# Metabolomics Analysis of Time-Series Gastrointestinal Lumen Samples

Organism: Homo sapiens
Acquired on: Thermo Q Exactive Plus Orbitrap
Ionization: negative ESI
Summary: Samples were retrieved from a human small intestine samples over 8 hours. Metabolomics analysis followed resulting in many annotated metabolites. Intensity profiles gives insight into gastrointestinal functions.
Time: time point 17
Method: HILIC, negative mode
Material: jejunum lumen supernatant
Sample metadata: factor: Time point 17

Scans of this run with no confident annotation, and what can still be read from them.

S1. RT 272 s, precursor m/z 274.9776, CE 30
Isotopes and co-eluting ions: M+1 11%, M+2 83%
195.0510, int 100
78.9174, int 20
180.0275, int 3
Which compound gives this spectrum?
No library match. Candidate ion formulas, none certain: C7H8BrN4O3- (score 0.10, explains 85%).

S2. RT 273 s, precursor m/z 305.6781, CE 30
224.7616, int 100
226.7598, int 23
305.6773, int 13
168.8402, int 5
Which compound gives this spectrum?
Reads as inorganic or metal-containing ion. A better scan would help confirm this.

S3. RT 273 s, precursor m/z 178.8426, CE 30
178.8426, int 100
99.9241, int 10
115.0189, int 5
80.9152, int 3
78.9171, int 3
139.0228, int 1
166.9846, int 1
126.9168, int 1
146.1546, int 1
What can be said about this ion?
Reads as inorganic or metal-containing ion.

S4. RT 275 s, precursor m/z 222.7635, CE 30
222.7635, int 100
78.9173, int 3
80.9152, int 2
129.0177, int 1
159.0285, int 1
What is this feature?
Reads as inorganic or metal-containing ion. A better scan would help confirm this.

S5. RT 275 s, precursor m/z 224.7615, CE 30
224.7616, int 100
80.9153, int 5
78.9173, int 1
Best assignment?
Reads as inorganic or metal-containing ion. A better scan would help confirm this.

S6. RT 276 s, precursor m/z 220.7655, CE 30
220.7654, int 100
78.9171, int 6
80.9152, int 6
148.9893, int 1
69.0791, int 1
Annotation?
Reads as inorganic or metal-containing ion.

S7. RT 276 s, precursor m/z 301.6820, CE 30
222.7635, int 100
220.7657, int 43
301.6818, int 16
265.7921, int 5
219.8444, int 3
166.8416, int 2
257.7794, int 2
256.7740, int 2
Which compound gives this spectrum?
Reads as inorganic or metal-containing ion.

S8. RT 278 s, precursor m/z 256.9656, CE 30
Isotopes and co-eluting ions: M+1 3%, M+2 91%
78.9172, int 100 Br-
241.0430, int 2
Annotation?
Tentative composition C6H10BrO6-.
Chance of each structure for C6H11BrO6 [M-H]-: 2-bromo-6-(hydroxymethyl)oxane-2,3,4,5-tetrol, OCC1OC(O)(Br)C(O)C(O)C1O: 6%; 3-bromo-6-(hydroxymethyl)oxane-2,3,4,5-tetrol, OCC1OC(O)C(O)(Br)C(O)C1O: 5%; none of these: 89%

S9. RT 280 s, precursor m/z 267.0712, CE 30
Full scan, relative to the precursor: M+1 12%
89.0228, int 100 C3H5O3-
200.6018, int 7
53.5133, int 4
56.5278, int 4
112.1455, int 4
54.9556, int 4
What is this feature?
Tentative composition C9H15O9-.
Chance of each structure for C9H16O9 [M-H]-: CC(O)C(=O)OC1OC(O)(CO)C(O)C(O)C1O: 11%; CC(O)C(=O)OC1(O)OC(CO)C(O)C(O)C1O: 4%; none of these: 85%

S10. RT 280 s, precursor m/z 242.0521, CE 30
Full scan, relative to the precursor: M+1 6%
156.0399, int 100 C5H6N3O3-
160.8410, int 68
142.0241, int 66 C4H4N3O3-
162.8376, int 65
154.0246, int 47 C5H4N3O3-
97.0025, int 36 C3HN2O2-
97.9298, int 35
128.0447, int 16 C4H6N3O2-
171.9668, int 14
Best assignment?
Tentative composition C7H8N5O5-.

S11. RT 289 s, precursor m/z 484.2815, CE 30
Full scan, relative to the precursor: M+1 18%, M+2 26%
448.3046, int 100 C26H42NO5-
74.0232, int 20 C2H4NO2-
304.2133, int 3
272.8504, int 3
181.0629, int 2
52.0000, int 2
Which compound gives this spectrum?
[M+Cl]- of C26H43NO5; probably Glycoursodeoxycholic acid, CC(CCC(=O)NCC(=O)O)C1CCC2C3C(O)CC4CC(O)CCC4(C)C3CCC12C or a near isomer.
Chance of each structure for C26H43NO5 [M+Cl]-: Glycoursodeoxycholic acid, CC(CCC(=O)NCC(=O)O)C1CCC2C3C(O)CC4CC(O)CCC4(C)C3CCC12C: 26%; Glycohyodeoxycholic acid, CC(CCC(=O)NCC(=O)O)C1CCC2C3CC(O)C4CC(O)CCC4(C)C3CCC12C: 9%; glycodeoxycholic acid, CC(CCC(=O)NCC(=O)O)C1CCC2C3CCC4CC(O)CCC4(C)C3CC(O)C12C: 9%; none of these: 56%

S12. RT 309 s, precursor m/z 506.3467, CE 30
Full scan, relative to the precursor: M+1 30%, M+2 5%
506.3464, int 100 C29H48NO6- (precursor)
74.0231, int 7 C2H4NO2-
444.3471, int 3 C28H46NO3-
442.3302, int 1 C28H44NO3-
448.3063, int 1
Identity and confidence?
C29H48NO6-; most likely C29H49NO6 as [M-H]-. No structure assigned. Likely class: Steroids and steroid derivatives.

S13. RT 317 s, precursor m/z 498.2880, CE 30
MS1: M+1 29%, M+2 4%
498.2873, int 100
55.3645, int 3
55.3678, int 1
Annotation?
Tentative composition C26H44NO6S-. A better scan would help confirm this.

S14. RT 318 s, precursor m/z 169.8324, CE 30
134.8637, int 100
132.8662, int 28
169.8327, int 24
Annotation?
Reads as inorganic or metal-containing ion. A better scan would help confirm this.

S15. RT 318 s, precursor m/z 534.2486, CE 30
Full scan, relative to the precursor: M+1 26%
534.2485, int 100 C26H41NNaO7S- (precursor)
96.9585, int 40 HO4S- hydrogen sulfate
313.8014, int 2
130.9603, int 2
131.9238, int 2
Which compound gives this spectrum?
[M+Na-2H]- of C26H43NO7S, probably Sulfoglycolithocholic acid, CC(CCC(=O)NCC(=O)O)C1CCC2C3CCC4CC(OS(=O)(=O)O)CCC4(C)C3CCC12C. Likely class: Steroids and steroid derivatives. This ion alone may not settle the call.

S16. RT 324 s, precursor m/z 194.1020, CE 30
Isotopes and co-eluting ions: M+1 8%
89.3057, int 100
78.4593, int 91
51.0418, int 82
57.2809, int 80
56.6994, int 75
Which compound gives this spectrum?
Tentative composition C7H16NO5-. A better scan would help confirm this. Some main peaks are unassigned, so the spectrum may be mixed.

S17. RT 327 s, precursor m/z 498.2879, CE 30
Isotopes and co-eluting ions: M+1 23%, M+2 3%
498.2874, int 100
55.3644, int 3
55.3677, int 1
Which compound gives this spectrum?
Tentative composition C26H44NO6S-. A better scan would help confirm this.

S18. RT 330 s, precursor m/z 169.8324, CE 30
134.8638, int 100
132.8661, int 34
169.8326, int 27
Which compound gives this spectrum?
Reads as inorganic or metal-containing ion. A better scan would help confirm this.

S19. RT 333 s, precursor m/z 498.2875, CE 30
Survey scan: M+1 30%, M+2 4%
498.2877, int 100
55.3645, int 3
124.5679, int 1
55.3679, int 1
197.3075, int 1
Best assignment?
Tentative composition C26H44NO6S-. A better scan would help confirm this.

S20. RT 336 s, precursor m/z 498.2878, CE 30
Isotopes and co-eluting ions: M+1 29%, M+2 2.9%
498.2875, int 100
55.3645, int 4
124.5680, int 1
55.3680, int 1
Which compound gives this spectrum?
Tentative composition C26H44NO6S-. A better scan would help confirm this.

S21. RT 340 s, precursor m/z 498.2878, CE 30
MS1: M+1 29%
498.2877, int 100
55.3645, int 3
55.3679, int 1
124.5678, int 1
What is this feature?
Tentative composition C23H46O9P-. The selected precursor is its M+1 isotope peak.

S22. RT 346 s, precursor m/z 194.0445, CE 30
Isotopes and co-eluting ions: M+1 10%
150.0544, int 100 C8H8NO2-
93.0329, int 32 C6H5O-
194.0444, int 32 C9H8NO4- (precursor)
148.0388, int 3
Best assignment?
C9H8NO4-; most likely C9H9NO4 as [M-H]-. No structure assigned.

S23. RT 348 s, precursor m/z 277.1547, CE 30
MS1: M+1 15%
277.1547, int 100 C15H21N2O3- (precursor)
130.0858, int 37 C6H12NO2-
141.1017, int 24 C7H13N2O-
91.0536, int 7 C7H7-
216.1381, int 4 C14H18NO-
Annotation?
[M-H]- of C15H22N2O3; a weak lead is H-Phe-Leu-OH, CC(C)CC(NC(=O)C(N)Cc1ccccc1)C(=O)O or something close to it. Likely class: Carboxylic acids and derivatives.
Chance of each structure for C15H22N2O3 [M-H]-: H-Phe-Leu-OH, CC(C)CC(NC(=O)C(N)Cc1ccccc1)C(=O)O: 18%; Phenylalanylisoleucine, CCC(C)C(NC(=O)C(N)Cc1ccccc1)C(=O)O: 12%; none of these: 70%

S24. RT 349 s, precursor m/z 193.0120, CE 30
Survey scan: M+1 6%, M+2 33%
157.0350, int 100 C4H5N4O3-
114.0295, int 18 C3H4N3O2-
97.0029, int 18 C3HN2O2-
76.9686, int 11
134.0517, int 11
121.9475, int 10
108.1077, int 9
What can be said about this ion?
[M+Cl]- of C4H6N4O3; a weak lead is Allantoin, NC(=O)NC1N=C(O)N=C1O or something close to it. This ion alone may not settle the call.

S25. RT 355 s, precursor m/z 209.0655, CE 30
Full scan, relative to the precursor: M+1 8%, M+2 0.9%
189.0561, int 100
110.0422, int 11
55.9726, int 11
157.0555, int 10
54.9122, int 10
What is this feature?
The ion is C7H13O7-. A better scan would help confirm this. Some main peaks are unassigned, so the spectrum may be mixed.

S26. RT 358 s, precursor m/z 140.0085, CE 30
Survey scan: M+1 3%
97.0025, int 100 C3HN2O2-
99.8353, int 15
91.4311, int 14
79.4773, int 13
What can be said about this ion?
C4H2N3O3-; most likely C4H3N3O3 as [M-H]-. No structure assigned. A better scan would help confirm this.

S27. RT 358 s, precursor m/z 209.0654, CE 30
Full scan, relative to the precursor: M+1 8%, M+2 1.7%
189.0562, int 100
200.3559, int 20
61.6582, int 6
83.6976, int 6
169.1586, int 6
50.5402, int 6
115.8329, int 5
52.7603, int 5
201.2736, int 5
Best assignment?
The ion is C7H13O7-. A better scan would help confirm this. Some main peaks are unassigned, so the spectrum may be mixed.

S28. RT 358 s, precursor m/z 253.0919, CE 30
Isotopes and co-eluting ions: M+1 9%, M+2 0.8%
89.0228, int 100 C3H5O3-
89.6867, int 3
111.7524, int 3
77.9643, int 2
109.6515, int 2
Annotation?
C9H17O8-; most likely C9H18O8 as [M-H]-. No structure assigned. A better scan would help confirm this.
Chance of each structure: 2-(alpha-galactosyl)glycerol, OCC(CO)OC1OC(CO)C(O)C(O)C1O as [M-H]-: 28%; 1,4,5,6,7,8,9-heptahydroxynonan-2-one, O=C(CO)CC(O)C(O)C(O)C(O)C(O)CO as [M-H]-: 3%; 4,5,6-trihydroxy-2,3-dimethoxyhexanal, COC(C=O)C(OC)C(O)C(O)CO as [M+HCOO]-: 3%; none of these: 66%

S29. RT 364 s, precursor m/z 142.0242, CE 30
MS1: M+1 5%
71.0233, int 100 C2H3N2O-
97.0023, int 63 C3HN2O2-
114.0295, int 60 C3H4N3O2-
93.9089, int 55
110.1406, int 53
57.0294, int 48
What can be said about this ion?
Tentative composition C4H4N3O3-. A better scan would help confirm this.
